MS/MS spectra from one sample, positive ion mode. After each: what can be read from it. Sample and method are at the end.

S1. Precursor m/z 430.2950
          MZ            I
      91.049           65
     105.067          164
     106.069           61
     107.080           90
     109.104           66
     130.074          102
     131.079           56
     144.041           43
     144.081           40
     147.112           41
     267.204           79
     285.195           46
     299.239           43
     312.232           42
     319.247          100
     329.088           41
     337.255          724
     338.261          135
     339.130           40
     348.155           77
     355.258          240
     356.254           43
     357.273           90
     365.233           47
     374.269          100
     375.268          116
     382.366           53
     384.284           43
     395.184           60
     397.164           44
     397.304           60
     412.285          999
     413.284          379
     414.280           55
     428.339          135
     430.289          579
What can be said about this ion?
Tentative composition C26H40NO4+. RT = 985 s

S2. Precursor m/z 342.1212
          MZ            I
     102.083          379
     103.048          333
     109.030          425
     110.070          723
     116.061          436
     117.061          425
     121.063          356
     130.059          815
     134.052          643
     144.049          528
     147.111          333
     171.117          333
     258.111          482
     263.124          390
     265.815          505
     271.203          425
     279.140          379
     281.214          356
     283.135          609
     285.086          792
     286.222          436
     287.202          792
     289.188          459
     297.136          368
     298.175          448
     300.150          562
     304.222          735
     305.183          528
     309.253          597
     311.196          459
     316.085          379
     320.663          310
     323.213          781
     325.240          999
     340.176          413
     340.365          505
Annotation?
Small ions: 171.117 C13H15+, 147.111 C6H15N2O2+. No confident formula. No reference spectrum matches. RT = 987 s

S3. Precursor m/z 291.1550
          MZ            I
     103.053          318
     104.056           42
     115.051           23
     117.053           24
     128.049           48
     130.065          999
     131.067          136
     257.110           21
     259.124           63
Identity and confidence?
Small ions: 130.065 C9H8N+. Formula candidates: C12H23N2O6+ 0.18. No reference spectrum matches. RT = 991 s

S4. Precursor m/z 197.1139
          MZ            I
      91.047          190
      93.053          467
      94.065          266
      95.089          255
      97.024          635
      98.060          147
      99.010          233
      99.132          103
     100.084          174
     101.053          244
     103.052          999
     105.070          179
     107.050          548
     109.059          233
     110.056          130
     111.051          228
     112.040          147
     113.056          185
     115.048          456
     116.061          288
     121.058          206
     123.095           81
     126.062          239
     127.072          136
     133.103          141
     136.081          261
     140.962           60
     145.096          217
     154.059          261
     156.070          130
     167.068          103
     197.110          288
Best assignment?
Small ions: 93.053 C3H9O3+. No confident formula. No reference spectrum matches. RT = 998 s

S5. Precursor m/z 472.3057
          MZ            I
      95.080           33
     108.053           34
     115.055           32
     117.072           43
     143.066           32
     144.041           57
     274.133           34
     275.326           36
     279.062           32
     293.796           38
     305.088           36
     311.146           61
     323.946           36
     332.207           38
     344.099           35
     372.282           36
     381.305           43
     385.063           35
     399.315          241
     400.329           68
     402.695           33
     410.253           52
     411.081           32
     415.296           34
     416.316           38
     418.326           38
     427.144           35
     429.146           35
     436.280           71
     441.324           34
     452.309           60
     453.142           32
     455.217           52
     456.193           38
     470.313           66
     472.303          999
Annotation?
The ion is C26H43NNaO5+. This ion alone may not settle the call. RT = 1013 s

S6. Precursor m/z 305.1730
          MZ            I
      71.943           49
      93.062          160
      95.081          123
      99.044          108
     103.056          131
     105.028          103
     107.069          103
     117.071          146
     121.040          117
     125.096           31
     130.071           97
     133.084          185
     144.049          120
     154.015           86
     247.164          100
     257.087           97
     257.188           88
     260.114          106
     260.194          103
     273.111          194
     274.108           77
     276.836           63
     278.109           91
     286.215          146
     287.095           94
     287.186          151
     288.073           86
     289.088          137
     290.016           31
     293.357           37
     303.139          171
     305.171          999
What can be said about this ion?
Small ions: 107.069 C4H11O3+, 99.044 C5H7O2+. No confident formula. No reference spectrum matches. RT = 1015 s

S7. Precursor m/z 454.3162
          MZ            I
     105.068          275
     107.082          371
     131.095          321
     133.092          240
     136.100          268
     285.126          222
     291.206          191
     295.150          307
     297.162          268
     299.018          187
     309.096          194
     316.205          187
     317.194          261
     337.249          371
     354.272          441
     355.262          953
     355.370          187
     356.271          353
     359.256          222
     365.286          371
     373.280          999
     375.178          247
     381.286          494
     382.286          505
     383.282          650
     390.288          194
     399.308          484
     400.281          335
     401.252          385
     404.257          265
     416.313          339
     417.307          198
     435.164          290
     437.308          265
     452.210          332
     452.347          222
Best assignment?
Precursor loses 3 H2O to 400.281. Formula candidates: C25H44NO6+ 0.16. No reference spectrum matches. RT = 1019 s

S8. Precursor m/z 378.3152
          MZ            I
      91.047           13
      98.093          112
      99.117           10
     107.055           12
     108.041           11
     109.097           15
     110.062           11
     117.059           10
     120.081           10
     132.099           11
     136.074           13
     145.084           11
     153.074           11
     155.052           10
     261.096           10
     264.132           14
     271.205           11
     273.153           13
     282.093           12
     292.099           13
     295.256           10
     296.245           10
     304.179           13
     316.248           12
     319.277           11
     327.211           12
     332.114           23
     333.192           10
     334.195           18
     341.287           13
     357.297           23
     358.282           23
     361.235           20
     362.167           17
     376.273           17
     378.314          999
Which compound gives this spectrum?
Small ions: 120.081 C8H10N+, 99.117 C7H15+. No confident formula. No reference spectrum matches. RT = 1027 s

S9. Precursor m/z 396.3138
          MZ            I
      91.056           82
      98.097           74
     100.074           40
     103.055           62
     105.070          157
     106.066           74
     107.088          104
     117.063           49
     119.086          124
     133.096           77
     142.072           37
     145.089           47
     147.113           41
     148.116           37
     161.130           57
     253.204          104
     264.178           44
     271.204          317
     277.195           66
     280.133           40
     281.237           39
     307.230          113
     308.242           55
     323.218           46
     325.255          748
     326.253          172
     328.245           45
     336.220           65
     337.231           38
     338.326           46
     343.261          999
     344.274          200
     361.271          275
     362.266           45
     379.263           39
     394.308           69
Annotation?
Tentative composition C23H42NO4+. Likely class: Steroids and steroid derivatives. Confidence 0.84. RT = 1048 s.
Peak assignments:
362.266 C22H36NO3+ loss of CH6O
361.271 C23H37O3+ loss of H2O + NH3
343.261 C23H35O2+ loss of 2 H2O + NH3
328.245 C18H34NO4+ loss of C5H8
323.218 C19H31O4+ loss of C4H11N
119.086 C9H11+
105.070 C8H9+
103.055 C8H7+
100.074 C5H10NO+
98.097 C6H12N+

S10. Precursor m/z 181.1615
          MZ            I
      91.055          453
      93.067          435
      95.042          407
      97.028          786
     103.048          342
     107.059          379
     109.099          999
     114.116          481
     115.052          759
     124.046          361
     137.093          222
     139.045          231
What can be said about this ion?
No confident formula. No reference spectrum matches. RT = 1050 s

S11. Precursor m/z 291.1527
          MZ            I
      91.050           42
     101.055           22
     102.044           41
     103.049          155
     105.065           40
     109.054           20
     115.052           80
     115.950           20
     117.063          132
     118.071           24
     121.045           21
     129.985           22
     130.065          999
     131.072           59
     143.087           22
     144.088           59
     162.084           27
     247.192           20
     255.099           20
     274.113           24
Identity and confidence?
Small ions: 130.065 C9H8N+, 103.049 C3H7N2O2+. No confident formula. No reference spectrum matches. RT = 1055 s

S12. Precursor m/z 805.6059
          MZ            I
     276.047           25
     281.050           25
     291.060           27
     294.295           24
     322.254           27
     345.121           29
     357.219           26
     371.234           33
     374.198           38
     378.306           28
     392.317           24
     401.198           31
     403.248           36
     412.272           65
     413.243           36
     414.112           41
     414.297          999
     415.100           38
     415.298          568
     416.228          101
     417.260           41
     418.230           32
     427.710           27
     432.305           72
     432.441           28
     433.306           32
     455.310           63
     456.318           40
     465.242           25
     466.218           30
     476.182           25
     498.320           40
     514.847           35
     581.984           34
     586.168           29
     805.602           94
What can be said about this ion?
Ion C48H82N2NaO6+, likely [2M+Na]+ of C24H41NO3; structure open. This ion alone may not settle the call. Confidence 0.72. RT = 1061 s

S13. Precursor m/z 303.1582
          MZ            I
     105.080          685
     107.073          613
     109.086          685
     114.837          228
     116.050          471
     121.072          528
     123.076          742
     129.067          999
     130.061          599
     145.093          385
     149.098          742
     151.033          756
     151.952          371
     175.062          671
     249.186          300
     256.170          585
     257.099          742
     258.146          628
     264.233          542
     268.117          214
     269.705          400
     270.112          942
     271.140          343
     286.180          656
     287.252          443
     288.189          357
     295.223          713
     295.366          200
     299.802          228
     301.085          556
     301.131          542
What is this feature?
Precursor loses H2O + NH3 to 268.117. Small ions: 116.050 C8H6N+. No confident formula. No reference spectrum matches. RT = 1069 s

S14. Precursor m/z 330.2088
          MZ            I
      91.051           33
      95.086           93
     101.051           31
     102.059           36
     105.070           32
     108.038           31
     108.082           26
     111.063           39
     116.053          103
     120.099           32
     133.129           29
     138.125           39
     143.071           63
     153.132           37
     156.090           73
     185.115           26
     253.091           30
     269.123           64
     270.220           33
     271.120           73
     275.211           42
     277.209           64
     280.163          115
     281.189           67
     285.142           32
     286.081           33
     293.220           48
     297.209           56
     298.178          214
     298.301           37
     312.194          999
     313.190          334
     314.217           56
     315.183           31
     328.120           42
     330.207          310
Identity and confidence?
Ion C20H28NO3+, likely [M+H]+ of C20H27NO3; structure open. Confidence 0.73. RT = 1075 s.
Peak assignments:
330.207 C20H28NO3+ precursor
312.194 C20H26NO2+ loss of H2O
298.178 C19H24NO2+ loss of CH4O
143.071 C7H11O3+
95.086 C7H11+

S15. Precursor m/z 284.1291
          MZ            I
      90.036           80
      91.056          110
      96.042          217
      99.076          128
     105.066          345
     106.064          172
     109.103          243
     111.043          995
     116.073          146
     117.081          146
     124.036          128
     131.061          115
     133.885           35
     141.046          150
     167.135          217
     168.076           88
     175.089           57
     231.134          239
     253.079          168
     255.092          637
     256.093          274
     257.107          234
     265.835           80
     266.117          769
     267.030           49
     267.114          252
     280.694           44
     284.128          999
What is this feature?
Ion C17H18NO3+, likely [M+H]+ of C17H17NO3; structure open. RT = 1077 s

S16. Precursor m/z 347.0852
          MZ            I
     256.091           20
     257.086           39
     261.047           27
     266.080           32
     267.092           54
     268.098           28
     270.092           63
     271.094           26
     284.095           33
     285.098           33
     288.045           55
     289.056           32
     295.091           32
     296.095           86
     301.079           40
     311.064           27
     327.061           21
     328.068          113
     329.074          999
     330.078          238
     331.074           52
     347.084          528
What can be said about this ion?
Formula candidates: C17H16FN2O3S+ 0.54; C17H13F2N2O4+ 0.33; C20H15N2O2S+ 0.10. Top candidate: [M+H]+ of C17H15FN2O3S. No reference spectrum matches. RT = 1080 s

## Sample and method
Species: Bacteria (unidentified marine isolate)
Instrument: micrOTOF-Q II
Preparation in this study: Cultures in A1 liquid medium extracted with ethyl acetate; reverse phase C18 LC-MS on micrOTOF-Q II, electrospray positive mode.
This injection: extract: ethyl acetate; method: C18 reverse phase, ESI positive, micrOTOF-Q II; material: bacterial culture extract; insecticidal activity class: C; medium: A1 liquid medium
Dataset: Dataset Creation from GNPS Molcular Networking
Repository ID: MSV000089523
